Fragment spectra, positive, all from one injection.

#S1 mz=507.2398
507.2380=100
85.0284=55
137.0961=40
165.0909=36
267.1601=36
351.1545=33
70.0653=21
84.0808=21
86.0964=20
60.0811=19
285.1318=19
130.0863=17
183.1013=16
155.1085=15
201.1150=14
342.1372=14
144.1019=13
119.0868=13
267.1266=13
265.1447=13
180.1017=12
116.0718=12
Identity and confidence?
Fragments with one fitting formula: 86.0964 C5H12N+, 85.0284 C4H5O2+, 84.0808 C5H10N+, 70.0653 C4H8N+, 60.0811 C3H10N+. Possible markers: 86.0964 (leucine or isoleucine immonium), 85.0284 (the acylcarnitine marker), 84.0808 (lysine or pipecolate immonium). Elutes at 2.2 min.

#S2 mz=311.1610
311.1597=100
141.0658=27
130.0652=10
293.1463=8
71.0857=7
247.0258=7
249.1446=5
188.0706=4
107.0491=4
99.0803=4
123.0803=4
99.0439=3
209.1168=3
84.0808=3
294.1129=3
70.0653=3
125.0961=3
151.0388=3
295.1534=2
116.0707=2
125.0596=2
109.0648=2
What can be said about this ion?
Fragments with one fitting formula: 130.0652 C9H8N+, 116.0707 C5H10NO2+, 84.0808 C5H10N+, 71.0857 C5H11+, 70.0653 C4H8N+. Possible markers: 130.0652 (indole methylene). Elutes at 2.1 min.

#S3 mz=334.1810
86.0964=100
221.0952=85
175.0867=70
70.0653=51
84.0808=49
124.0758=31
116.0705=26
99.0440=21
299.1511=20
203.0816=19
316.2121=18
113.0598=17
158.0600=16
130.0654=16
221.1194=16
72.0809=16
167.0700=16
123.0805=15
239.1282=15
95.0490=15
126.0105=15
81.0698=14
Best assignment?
Fragments with one fitting formula: 130.0654 C9H8N+, 116.0705 C5H10NO2+, 86.0964 C5H12N+, 84.0808 C5H10N+, 81.0698 C6H9+, 72.0809 C4H10N+, 70.0653 C4H8N+. Possible markers: 130.0654 (indole methylene), 86.0964 (leucine or isoleucine immonium), 84.0808 (lysine or pipecolate immonium). Elutes at 2.2 min.

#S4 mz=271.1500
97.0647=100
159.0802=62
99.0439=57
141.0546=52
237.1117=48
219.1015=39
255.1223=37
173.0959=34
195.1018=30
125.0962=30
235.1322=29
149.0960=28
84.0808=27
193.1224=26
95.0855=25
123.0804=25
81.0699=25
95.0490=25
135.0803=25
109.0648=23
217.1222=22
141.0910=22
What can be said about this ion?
Fragments with one fitting formula: 95.0855 C7H11+, 81.0699 C6H9+. Elutes at 2.2 min.

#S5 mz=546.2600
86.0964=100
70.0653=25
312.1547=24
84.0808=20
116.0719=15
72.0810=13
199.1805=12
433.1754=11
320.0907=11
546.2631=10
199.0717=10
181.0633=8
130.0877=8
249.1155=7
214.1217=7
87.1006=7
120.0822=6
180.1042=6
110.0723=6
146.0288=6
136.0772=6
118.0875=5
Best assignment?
Fragments with one fitting formula: 86.0964 C5H12N+, 84.0808 C5H10N+, 72.0810 C4H10N+, 70.0653 C4H8N+. Possible markers: 86.0964 (leucine or isoleucine immonium), 84.0808 (lysine or pipecolate immonium), 70.0653 (proline immonium). Elutes at 2.2 min.

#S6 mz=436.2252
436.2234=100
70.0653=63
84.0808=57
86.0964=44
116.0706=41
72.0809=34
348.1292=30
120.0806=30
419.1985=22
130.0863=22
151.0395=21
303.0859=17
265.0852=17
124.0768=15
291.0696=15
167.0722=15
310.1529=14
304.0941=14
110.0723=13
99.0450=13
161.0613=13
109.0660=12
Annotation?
Losses from the precursor: NH3 to 419.1985. Fragments with one fitting formula: 120.0806 C8H10N+, 116.0706 C5H10NO2+, 99.0450 C5H7O2+, 86.0964 C5H12N+, 84.0808 C5H10N+, 72.0809 C4H10N+, 70.0653 C4H8N+. Possible markers: 120.0806 (phenylalanine immonium), 86.0964 (leucine or isoleucine immonium), 84.0808 (lysine or pipecolate immonium). Elutes at 2.2 min.

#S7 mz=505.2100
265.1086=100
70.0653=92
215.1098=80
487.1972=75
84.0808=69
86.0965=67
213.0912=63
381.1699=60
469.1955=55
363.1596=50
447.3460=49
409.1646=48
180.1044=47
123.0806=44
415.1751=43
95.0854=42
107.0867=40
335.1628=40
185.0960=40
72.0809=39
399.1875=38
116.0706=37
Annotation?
Fragments with one fitting formula: 116.0706 C5H10NO2+, 95.0854 C7H11+, 86.0965 C5H12N+, 84.0808 C5H10N+, 72.0809 C4H10N+, 70.0653 C4H8N+. Possible markers: 86.0965 (leucine or isoleucine immonium), 84.0808 (lysine or pipecolate immonium), 70.0653 (proline immonium). Elutes at 2.3 min.

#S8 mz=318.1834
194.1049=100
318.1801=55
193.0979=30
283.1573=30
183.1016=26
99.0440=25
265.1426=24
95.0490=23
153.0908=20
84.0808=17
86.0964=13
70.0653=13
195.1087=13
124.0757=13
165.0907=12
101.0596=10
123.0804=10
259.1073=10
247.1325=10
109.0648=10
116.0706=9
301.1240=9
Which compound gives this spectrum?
Fragments with one fitting formula: 116.0706 C5H10NO2+, 86.0964 C5H12N+, 84.0808 C5H10N+, 70.0653 C4H8N+. Possible markers: 84.0808 (lysine or pipecolate immonium). Elutes at 2.2 min.

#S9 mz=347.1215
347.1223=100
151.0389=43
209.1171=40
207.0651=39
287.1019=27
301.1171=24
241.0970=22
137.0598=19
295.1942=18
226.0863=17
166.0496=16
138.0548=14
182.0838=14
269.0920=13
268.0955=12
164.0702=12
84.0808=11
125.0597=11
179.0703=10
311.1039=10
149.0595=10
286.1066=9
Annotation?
Candidate ion formulas, none certain: C17H19N2O6+ (95% of fragment height). Losses from the precursor: CH2O2 to 301.1171, C2H4O2 to 287.1019. Fragments with one fitting formula: 84.0808 C5H10N+. Possible markers: 84.0808 (lysine or pipecolate immonium). Elutes at 2.4 min.

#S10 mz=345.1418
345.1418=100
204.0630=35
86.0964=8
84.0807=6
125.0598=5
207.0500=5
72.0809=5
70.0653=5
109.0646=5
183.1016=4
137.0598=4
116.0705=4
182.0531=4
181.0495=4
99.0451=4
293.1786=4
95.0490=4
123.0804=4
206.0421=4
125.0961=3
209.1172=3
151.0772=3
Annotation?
Fragments with one fitting formula: 116.0705 C5H10NO2+, 99.0451 C5H7O2+, 86.0964 C5H12N+, 84.0807 C5H10N+, 72.0809 C4H10N+, 70.0653 C4H8N+. Possible markers: 86.0964 (leucine or isoleucine immonium), 84.0807 (lysine or pipecolate immonium). Elutes at 2.3 min.

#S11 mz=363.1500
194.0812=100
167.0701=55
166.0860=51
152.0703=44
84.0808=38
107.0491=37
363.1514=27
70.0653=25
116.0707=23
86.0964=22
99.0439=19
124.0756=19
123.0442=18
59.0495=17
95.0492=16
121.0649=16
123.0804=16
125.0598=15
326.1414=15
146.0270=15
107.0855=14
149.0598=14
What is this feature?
Candidate ion formulas, none certain: C13H23N4O8+ (96% of fragment height). Fragments with one fitting formula: 116.0707 C5H10NO2+, 107.0855 C8H11+, 86.0964 C5H12N+, 84.0808 C5H10N+, 70.0653 C4H8N+, 59.0495 C3H7O+. Possible markers: 86.0964 (leucine or isoleucine immonium), 84.0808 (lysine or pipecolate immonium), 70.0653 (proline immonium). Elutes at 2.3 min.

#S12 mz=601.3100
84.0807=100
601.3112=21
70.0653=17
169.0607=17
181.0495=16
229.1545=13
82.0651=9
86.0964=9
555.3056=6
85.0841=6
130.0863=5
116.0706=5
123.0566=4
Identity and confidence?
Candidate ion formulas, none certain: C32H45N2O9+ (86% of fragment height). Fragments with one fitting formula: 86.0964 C5H12N+, 84.0807 C5H10N+, 82.0651 C5H8N+, 70.0653 C4H8N+. Possible markers: 84.0807 (lysine or pipecolate immonium), 70.0653 (proline immonium). Elutes at 2.2 min.

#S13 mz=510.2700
153.1273=100 C10H17O+
493.2429=74 C26H37O9+
475.2325=56 C26H35O8+
85.0284=37 C4H5O2+
295.1320=37
277.1218=30 C19H17O2+
494.2470=28
145.0496=24 C6H9O4+
70.0653=24 C4H8N+
267.1586=24 C15H23O4+
185.0808=22 C9H13O4+
127.0390=22 C6H7O3+
135.1169=21 C10H15+
476.2346=21
387.2165=19 C23H31O5+
253.0851=17 C16H13O3+
211.0753=17 C14H11O2+
86.0963=16 C5H12N+
237.0901=16 C16H13O2+
84.0807=15 C5H10N+
369.2062=14 C23H29O4+
327.1388=13
What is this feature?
Tentative composition C26H40NO9+. Estimated probability 0.60. Elutes at 2.3 min.

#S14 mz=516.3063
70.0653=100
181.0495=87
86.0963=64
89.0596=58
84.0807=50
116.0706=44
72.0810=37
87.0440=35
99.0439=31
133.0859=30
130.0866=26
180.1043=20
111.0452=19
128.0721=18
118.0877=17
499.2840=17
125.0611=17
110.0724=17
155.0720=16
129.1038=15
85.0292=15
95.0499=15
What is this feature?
Candidate ion formulas, none certain: C24H48NNaO7P+ (86% of fragment height); C26H47NO7P+ (82% of fragment height). Fragments with one fitting formula: 130.0866 C6H12NO2+, 116.0706 C5H10NO2+, 95.0499 C6H7O+, 89.0596 C4H9O2+, 87.0440 C4H7O2+, 86.0963 C5H12N+, 85.0292 C4H5O2+, 84.0807 C5H10N+, 72.0810 C4H10N+, 70.0653 C4H8N+. Possible markers: 89.0596 (polyethylene glycol unit), 86.0963 (leucine or isoleucine immonium), 84.0807 (lysine or pipecolate immonium). Elutes at 2.2 min.

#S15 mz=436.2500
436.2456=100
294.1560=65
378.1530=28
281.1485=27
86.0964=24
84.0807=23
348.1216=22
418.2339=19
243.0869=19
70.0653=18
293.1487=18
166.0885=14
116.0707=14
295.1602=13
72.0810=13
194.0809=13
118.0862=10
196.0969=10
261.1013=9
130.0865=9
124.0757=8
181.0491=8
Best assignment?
Fragments with one fitting formula: 130.0865 C6H12NO2+, 118.0862 C5H12NO2+, 116.0707 C5H10NO2+, 86.0964 C5H12N+, 84.0807 C5H10N+, 72.0810 C4H10N+, 70.0653 C4H8N+. Possible markers: 86.0964 (leucine or isoleucine immonium), 84.0807 (lysine or pipecolate immonium), 70.0653 (proline immonium). Elutes at 2.3 min.

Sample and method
Source: Homo sapiens
Acquired on: Q Exactive
Preparation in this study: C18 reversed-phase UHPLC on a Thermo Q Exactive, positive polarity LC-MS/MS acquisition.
Sample: material: feces; method: C18 RP-UHPLC, positive mode, Q Exactive
Project: ONR HumanStudy
Tags: Sleep
